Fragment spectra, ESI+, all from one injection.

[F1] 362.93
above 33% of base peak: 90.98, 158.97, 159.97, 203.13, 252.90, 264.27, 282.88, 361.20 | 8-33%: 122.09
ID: Likely inorganic or metal-containing ion. Estimated probability 0.65. Retention time: 8.9 min.

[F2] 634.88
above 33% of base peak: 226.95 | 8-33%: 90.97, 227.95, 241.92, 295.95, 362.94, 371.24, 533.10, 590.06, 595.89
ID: Likely inorganic or metal-containing ion. Estimated probability 0.65. Retention time: 9.4 min.

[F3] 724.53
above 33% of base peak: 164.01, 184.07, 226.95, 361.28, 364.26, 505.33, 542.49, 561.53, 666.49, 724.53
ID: Ion formula probably C39H76NNaO7P+. This ion alone may not settle the call. Retention time: 9.5 min.

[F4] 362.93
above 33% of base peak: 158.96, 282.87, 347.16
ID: Likely inorganic or metal-containing ion. This scan alone may not settle the call. Estimated probability 0.75. Retention time: 9.5 min.

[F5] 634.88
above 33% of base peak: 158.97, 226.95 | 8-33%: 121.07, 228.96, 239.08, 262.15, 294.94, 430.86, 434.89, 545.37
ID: Likely inorganic or metal-containing ion. Estimated probability 0.65. Retention time: 9.6 min.

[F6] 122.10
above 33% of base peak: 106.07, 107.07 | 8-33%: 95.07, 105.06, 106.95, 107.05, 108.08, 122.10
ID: Tentatively N,N-Dimethylaniline, CN(C)c1ccccc1 or a related isomer (C8H11N, [M+H]+). Retention time: 9.1 min.

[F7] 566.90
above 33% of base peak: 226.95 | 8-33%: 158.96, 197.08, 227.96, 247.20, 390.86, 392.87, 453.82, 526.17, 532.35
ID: Likely inorganic or metal-containing ion. Estimated probability 0.65. Retention time: 9.3 min.

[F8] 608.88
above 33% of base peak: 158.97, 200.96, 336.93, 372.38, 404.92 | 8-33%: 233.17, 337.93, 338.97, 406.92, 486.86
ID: Likely inorganic or metal-containing ion. Estimated probability 0.65. Retention time: 9.6 min.

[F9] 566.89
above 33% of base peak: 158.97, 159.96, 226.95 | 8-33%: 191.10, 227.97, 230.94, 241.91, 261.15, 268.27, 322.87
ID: Likely inorganic or metal-containing ion. Estimated probability 0.65. Retention time: 9.4 min.

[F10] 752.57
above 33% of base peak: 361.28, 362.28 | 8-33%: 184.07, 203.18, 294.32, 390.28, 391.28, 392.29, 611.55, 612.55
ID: Ion formula probably C43H79NO7P+. Retention time: 9.6 min.

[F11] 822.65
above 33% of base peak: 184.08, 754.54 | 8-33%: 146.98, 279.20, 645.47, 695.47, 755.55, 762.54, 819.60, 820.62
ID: Ion formula probably C48H89NO7P+. This scan alone may not settle the call. Retention time: 8.9 min.

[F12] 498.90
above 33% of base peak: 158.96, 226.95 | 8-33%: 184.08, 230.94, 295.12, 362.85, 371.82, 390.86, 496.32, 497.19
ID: Likely inorganic or metal-containing ion. Estimated probability 0.65. Retention time: 9.3 min.

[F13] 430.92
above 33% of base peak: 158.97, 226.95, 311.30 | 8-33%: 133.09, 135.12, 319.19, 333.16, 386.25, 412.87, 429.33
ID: Likely inorganic or metal-containing ion. This scan alone may not settle the call. Estimated probability 0.73. Retention time: 9.6 min.

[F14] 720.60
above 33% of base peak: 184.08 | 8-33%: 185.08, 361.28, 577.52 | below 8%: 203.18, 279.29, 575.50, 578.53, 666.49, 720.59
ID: Ion formula probably C40H83NO7P+. This scan alone may not settle the call. Estimated probability 0.86. Retention time: 8.9 min.

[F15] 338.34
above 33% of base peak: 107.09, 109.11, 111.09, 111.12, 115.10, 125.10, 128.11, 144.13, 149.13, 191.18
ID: Ion formula probably C22H44NO+. Retention time: 9.1 min.

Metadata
Organism: Homo sapiens
Instrument: maXis
Material: sputum
Method: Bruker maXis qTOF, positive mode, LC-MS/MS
Extract: ethyl acetate then methanol
Clinical group: cystic fibrosis
Study: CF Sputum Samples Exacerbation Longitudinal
Tags: cystic fibrosis, sputum
MassIVE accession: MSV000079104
